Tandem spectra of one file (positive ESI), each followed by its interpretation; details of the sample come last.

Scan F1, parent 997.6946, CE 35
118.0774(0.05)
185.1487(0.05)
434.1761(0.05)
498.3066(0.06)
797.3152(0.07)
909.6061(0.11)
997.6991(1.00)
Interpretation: Best ion formula, uncertain: C57H98NaO12+. Another ion of the same compound would help confirm this. Elutes at 4.4 min.
Peaks: 118.0774 = C9H10+•; 909.6061 = C52H86NaO11+ loss of C5H12O; 997.6991 = C57H98NaO12+ precursor

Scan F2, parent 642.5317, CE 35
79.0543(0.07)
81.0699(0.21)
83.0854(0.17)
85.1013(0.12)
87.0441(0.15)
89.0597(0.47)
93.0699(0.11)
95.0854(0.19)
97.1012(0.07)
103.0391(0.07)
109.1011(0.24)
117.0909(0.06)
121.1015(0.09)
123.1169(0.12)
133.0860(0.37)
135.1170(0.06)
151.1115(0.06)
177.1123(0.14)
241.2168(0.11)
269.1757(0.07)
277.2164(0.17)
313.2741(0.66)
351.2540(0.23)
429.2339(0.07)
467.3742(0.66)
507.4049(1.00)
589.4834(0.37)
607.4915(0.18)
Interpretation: Best ion formula, uncertain: C37H72NO7+. Elutes at 4.4 min.
Peaks: 79.0543 = C6H7+; 81.0699 = C6H9+; 83.0854 = C6H11+; 85.1013 = C6H13+; 87.0441 = C4H7O2+; 93.0699 = C7H9+; 95.0854 = C7H11+; 97.1012 = C7H13+; 103.0391 = C4H7O3+; 109.1011 = C8H13+; 117.0909 = C6H13O2+; 121.1015 = C9H13+; 123.1169 = C9H15+; 135.1170 = C10H15+; 151.1115 = C10H15O+; 241.2168 = C15H29O2+; 269.1757 = C15H25O4+; 277.2164 = C18H29O2+; 313.2741 = C19H37O3+; 351.2540 = C21H35O4+; 467.3742 = C28H51O5+; 589.4834 = C37H65O5+ loss of 2 H2O + NH3; 607.4915 = C37H67O6+ loss of H2O + NH3

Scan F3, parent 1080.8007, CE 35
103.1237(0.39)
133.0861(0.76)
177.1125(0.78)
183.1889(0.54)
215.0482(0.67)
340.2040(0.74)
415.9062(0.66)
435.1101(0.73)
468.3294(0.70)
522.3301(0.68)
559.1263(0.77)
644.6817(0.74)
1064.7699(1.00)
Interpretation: Best ion formula, uncertain: C54H114NO19+. The call may need more than this one scan. Elutes at 4.4 min.

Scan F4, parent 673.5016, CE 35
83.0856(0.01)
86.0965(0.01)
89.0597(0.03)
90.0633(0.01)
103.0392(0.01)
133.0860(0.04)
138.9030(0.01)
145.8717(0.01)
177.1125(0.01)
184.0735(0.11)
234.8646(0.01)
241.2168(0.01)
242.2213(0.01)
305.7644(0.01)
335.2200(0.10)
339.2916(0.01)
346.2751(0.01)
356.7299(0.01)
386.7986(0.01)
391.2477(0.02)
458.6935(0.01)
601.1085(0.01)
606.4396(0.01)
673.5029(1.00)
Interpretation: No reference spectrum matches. Formula: undetermined. By mass alone: 103.0392 C4H7O3+, 89.0597 C4H9O2+, 86.0965 C5H12N+, 83.0856 C6H11+. Often a marker: 89.0597 (polyethylene glycol unit); isomers are possible. Elutes at 4.4 min.

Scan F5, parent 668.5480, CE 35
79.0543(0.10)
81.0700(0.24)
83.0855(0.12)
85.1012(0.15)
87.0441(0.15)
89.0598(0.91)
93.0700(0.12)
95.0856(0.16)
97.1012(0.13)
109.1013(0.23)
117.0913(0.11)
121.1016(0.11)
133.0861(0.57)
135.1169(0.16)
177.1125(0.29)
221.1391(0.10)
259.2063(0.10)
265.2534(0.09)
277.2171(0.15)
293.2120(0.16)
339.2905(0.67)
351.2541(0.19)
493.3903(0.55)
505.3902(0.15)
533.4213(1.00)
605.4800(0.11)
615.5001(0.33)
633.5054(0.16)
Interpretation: Ion C39H74NO7+, likely [M+NH4]+ of C39H70O7; structure open. This scan alone may not settle the call. The spectrum may be mixed. Elutes at 4.4 min.
Peaks: 79.0543 = C6H7+; 81.0700 = C6H9+; 83.0855 = C6H11+; 85.1012 = C6H13+; 87.0441 = C4H7O2+; 93.0700 = C7H9+; 95.0856 = C7H11+; 97.1012 = C7H13+; 109.1013 = C8H13+; 117.0913 = C6H13O2+; 121.1016 = C9H13+; 135.1169 = C10H15+; 259.2063 = C18H27O+; 265.2534 = C18H33O+; 277.2171 = C18H29O2+; 293.2120 = C18H29O3+; 339.2905 = C21H39O3+; 351.2541 = C21H35O4+; 493.3903 = C30H53O5+; 605.4800 = C37H65O6+ loss of C2H9NO; 615.5001 = C39H67O5+ loss of 2 H2O + NH3

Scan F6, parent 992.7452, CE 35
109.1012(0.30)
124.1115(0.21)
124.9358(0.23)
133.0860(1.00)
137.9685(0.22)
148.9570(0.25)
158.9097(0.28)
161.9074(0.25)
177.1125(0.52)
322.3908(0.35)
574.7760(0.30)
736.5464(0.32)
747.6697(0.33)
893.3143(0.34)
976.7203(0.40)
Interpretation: Best ion formula, uncertain: C57H102NO12+. This scan alone may not settle the call. Elutes at 4.4 min.
Peaks: 109.1012 = C8H13+; 736.5464 = C43H76O9+•; 747.6697 = C44H91O8+; 976.7203 = C57H100O12+•

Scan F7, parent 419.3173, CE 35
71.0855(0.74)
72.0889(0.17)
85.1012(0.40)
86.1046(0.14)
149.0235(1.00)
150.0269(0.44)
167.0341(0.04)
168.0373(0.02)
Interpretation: Ion C26H43O4+, likely [M+H]+ of C26H42O4; structure open. Class: Benzene and substituted derivatives. Elutes at 4.4 min.
Chance of each structure for C26H42O4 [M+H]+: Diisononyl phthalate, CC(C)CCCCCCOC(=O)c1ccccc1C(=O)OCCCCCCC(C)C (0.30); Bis(3,5,5-trimethylhexyl) phthalate, CC(CCOC(=O)c1ccccc1C(=O)OCCC(C)CC(C)(C)C)CC(C)(C)C (0.05); bis(2,4-dimethylheptyl) benzene-1,2-dicarboxylate, CCCC(C)CC(C)COC(=O)c1ccccc1C(=O)OCC(C)CC(C)CCC (0.03); something else (0.62)
Peaks: 71.0855 = C5H11+; 85.1012 = C6H13+; 149.0235 = C8H5O3+

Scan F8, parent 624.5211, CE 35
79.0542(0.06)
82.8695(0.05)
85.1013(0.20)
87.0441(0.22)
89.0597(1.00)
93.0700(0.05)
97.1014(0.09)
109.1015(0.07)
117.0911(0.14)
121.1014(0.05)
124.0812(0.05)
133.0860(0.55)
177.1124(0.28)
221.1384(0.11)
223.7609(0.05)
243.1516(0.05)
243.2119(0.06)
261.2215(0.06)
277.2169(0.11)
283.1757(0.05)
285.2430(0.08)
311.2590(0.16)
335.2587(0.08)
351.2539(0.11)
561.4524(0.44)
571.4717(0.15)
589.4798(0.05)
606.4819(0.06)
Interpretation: Best ion formula, uncertain: C37H70NO6+. The spectrum may be mixed. Elutes at 4.4 min.
Peaks: 79.0542 = C6H7+; 85.1013 = C6H13+; 87.0441 = C4H7O2+; 93.0700 = C7H9+; 97.1014 = C7H13+; 109.1015 = C8H13+; 117.0911 = C6H13O2+; 121.1014 = C9H13+; 243.2119 = C18H27+; 261.2215 = C18H29O+; 277.2169 = C18H29O2+; 285.2430 = C17H33O3+; 311.2590 = C19H35O3+; 335.2587 = C21H35O3+; 351.2539 = C21H35O4+; 561.4524 = C35H61O5+ loss of C2H9NO; 571.4717 = C37H63O4+ loss of 2 H2O + NH3

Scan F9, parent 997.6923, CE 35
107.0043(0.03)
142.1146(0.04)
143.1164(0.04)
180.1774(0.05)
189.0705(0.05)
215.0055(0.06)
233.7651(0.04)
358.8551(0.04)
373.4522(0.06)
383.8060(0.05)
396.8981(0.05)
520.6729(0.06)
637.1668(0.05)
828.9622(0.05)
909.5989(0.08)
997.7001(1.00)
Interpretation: Best ion formula, uncertain: C57H98NaO12+. Another ion of the same compound would help confirm this. Elutes at 4.4 min.

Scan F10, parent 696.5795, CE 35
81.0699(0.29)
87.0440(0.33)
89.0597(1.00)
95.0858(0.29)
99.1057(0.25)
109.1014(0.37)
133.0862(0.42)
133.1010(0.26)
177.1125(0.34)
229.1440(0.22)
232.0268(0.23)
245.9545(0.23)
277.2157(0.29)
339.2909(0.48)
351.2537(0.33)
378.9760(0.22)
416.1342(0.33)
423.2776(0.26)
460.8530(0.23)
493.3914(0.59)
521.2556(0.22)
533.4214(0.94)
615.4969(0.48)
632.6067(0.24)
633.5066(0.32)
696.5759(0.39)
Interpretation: Ion C41H78NO7+, likely [M+NH4]+ of C41H74O7; structure open. This scan alone may not settle the call. Elutes at 4.4 min.
Peaks: 81.0699 = C6H9+; 87.0440 = C4H7O2+; 95.0858 = C7H11+; 109.1014 = C8H13+; 229.1440 = C12H21O4+; 277.2157 = C18H29O2+; 339.2909 = C21H39O3+; 351.2537 = C21H35O4+; 615.4969 = C39H67O5+ loss of C2H11NO2; 696.5759 = C41H78NO7+ precursor

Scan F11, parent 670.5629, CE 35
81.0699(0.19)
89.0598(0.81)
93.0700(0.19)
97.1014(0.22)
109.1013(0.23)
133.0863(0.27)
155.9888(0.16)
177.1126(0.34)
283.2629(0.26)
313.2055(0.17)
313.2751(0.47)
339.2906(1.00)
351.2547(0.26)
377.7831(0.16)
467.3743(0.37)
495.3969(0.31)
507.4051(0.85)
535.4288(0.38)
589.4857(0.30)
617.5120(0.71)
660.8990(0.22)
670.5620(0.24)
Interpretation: Best ion formula, uncertain: C39H76NO7+. Elutes at 4.4 min.
Peaks: 81.0699 = C6H9+; 93.0700 = C7H9+; 97.1014 = C7H13+; 109.1013 = C8H13+; 283.2629 = C18H35O2+; 313.2751 = C19H37O3+; 339.2906 = C21H39O3+; 351.2547 = C21H35O4+; 467.3743 = C28H51O5+; 589.4857 = C37H65O5+ loss of C2H11NO2; 617.5120 = C39H69O5+ loss of 2 H2O + NH3; 670.5620 = C39H76NO7+ precursor

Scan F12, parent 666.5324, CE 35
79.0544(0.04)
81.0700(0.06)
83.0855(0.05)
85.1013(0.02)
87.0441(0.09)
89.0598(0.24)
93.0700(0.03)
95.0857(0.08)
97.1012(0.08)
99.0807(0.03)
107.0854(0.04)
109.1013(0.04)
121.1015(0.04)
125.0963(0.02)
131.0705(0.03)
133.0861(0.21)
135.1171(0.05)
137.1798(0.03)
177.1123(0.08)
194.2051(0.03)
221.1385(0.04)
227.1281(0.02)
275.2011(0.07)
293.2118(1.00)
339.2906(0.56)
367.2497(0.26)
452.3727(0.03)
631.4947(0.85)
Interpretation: Ion C39H72NO7+, likely [M+NH4]+ of C39H68O7; structure open. The spectrum may be mixed. Elutes at 4.4 min.
Peaks: 81.0700 = C6H9+; 83.0855 = C6H11+; 87.0441 = C4H7O2+; 95.0857 = C7H11+; 97.1012 = C7H13+; 107.0854 = C8H11+; 121.1015 = C9H13+; 135.1171 = C10H15+; 275.2011 = C18H27O2+; 293.2118 = C18H29O3+; 339.2906 = C21H39O3+; 367.2497 = C21H35O5+; 631.4947 = C39H67O6+ loss of H2O + NH3

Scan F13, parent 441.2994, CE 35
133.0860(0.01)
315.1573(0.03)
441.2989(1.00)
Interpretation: Ion formula C26H42NaO4+; adduct and structure open. Class: Benzene and substituted derivatives. This scan alone may not settle the call. Elutes at 4.5 min.
Chance of each structure for C26H42O4 [M+Na]+: Diisononyl phthalate, CC(C)CCCCCCOC(=O)c1ccccc1C(=O)OCCCCCCC(C)C (0.26); Bis(3,5,5-trimethylhexyl) phthalate, CC(CCOC(=O)c1ccccc1C(=O)OCCC(C)CC(C)(C)C)CC(C)(C)C (0.07); CCC(C)CCCCCOC(=O)c1ccccc1C(=O)OCC(C)CCC(C)CC (0.03); bis(2-methyloctyl) benzene-1,2-dicarboxylate, CCCCCCC(C)COC(=O)c1ccccc1C(=O)OCC(C)CCCCCC (0.03); something else (0.61)
Peaks: 315.1573 = C17H24NaO4+; 441.2989 = C26H42NaO4+ precursor

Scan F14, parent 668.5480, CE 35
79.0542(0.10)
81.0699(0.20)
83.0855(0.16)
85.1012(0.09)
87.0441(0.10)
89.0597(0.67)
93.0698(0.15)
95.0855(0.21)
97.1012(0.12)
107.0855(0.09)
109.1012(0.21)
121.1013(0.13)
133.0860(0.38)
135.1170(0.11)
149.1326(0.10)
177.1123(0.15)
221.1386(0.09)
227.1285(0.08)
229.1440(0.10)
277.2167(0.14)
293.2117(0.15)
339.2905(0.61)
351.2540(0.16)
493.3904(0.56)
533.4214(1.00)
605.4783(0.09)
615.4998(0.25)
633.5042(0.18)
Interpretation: Ion C39H74NO7+, likely [M+NH4]+ of C39H70O7; structure open. This scan alone may not settle the call. The spectrum may be mixed. Elutes at 4.5 min.
Peaks: 79.0542 = C6H7+; 81.0699 = C6H9+; 83.0855 = C6H11+; 85.1012 = C6H13+; 87.0441 = C4H7O2+; 93.0698 = C7H9+; 95.0855 = C7H11+; 97.1012 = C7H13+; 107.0855 = C8H11+; 109.1012 = C8H13+; 121.1013 = C9H13+; 135.1170 = C10H15+; 149.1326 = C11H17+; 227.1285 = C12H19O4+; 229.1440 = C12H21O4+; 277.2167 = C18H29O2+; 293.2117 = C18H29O3+; 339.2905 = C21H39O3+; 351.2540 = C21H35O4+; 493.3904 = C30H53O5+; 605.4783 = C37H65O6+ loss of C2H9NO; 615.4998 = C39H67O5+ loss of 2 H2O + NH3

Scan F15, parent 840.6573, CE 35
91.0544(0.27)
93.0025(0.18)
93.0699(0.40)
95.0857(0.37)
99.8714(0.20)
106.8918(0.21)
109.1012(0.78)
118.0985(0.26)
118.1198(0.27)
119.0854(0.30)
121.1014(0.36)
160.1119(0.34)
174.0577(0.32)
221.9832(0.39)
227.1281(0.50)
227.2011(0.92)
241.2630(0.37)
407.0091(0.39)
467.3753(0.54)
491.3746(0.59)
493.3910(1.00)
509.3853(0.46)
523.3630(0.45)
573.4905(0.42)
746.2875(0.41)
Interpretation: A weak lead: HexCer 42:2;O5, C48H91NO11, [M+H-H2O]+. Elutes at 4.5 min.
Peaks: 91.0544 = C7H7+; 93.0699 = C7H9+; 95.0857 = C7H11+; 109.1012 = C8H13+; 119.0854 = C9H11+; 121.1014 = C9H13+; 160.1119 = C11H14N+; 227.1281 = C12H19O4+; 227.2011 = C14H27O2+; 467.3753 = C28H51O5+; 491.3746 = C30H51O5+; 493.3910 = C30H53O5+; 509.3853 = C30H53O6+; 523.3630 = C30H51O7+; 573.4905 = C37H65O4+

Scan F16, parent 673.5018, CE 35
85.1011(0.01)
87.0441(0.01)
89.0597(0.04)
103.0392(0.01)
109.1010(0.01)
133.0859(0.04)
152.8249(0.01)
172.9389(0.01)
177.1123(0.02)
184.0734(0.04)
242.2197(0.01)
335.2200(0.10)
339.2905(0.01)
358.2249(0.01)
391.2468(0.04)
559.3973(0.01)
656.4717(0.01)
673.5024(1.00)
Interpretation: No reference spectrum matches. Formula: undetermined. By mass alone: 109.1010 C8H13+, 103.0392 C4H7O3+, 89.0597 C4H9O2+, 87.0441 C4H7O2+, 85.1011 C6H13+. Often a marker: 89.0597 (polyethylene glycol unit); isomers are possible. Elutes at 4.5 min.

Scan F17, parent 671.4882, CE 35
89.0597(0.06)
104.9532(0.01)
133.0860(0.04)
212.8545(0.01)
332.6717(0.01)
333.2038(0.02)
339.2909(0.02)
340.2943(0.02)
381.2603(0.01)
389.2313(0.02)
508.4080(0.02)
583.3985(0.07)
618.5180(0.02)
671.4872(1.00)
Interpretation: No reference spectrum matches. Formula: undetermined. By mass alone: 89.0597 C4H9O2+. Often a marker: 89.0597 (polyethylene glycol unit); isomers are possible. The spectrum may be mixed. Elutes at 4.5 min.

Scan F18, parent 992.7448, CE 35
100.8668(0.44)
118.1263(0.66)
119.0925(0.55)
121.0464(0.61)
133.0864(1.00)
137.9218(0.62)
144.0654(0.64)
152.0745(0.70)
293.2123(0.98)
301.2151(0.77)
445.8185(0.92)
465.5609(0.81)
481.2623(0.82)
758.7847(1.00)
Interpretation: Best ion formula, uncertain: C57H102NO12+. This scan alone may not settle the call. Elutes at 4.5 min.

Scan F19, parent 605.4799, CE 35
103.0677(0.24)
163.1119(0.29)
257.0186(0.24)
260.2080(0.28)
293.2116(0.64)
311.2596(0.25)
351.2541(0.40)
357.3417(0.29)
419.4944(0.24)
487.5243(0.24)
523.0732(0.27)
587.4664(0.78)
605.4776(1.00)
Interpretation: Best ion formula, uncertain: C37H65O6+. This scan alone may not settle the call. Elutes at 4.5 min.
Peaks: 163.1119 = C11H15O+; 293.2116 = C18H29O3+; 311.2596 = C19H35O3+; 351.2541 = C21H35O4+; 587.4664 = C37H63O5+ loss of H2O; 605.4776 = C37H65O6+ precursor

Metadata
Source: Homo sapiens
Mass spectrometer: Obitrap ID-X Tribrid
Study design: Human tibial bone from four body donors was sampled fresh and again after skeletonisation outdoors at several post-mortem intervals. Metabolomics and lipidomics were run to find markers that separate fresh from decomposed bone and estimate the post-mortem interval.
Sample metadata: decomposition stage: Fresh; time: 2-10 days (fresh, pre-placement); clinical group: deceased body donor; material: tibial bone; method: reversed-phase C18, positive ESI, lipidomics
Dataset: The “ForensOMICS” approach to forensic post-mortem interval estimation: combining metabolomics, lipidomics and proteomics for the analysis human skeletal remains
